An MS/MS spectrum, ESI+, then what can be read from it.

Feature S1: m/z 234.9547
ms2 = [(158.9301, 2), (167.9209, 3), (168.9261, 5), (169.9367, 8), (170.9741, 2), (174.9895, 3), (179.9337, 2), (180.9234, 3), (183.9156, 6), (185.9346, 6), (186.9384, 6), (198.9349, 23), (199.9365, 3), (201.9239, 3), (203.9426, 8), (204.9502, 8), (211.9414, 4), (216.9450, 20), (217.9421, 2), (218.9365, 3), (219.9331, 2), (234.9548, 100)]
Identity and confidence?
Reads as inorganic or metal-containing ion. Estimated probability 0.80. Observed at 1 s.

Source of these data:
Species: Mus musculus
Mass spectrometer: impact
Material: feces
Infection phase: post
Latitude and longitude as deposited: 32.84 N, 117.26 W
Treatment: Trypanosoma cruzi infection (CL+Luc)
Health: Chagas disease (infected)
Extract: 50% methanol
Method: LC-MS C18 positive ESI, maXis Impact
Time: day 14 post-infection
Repository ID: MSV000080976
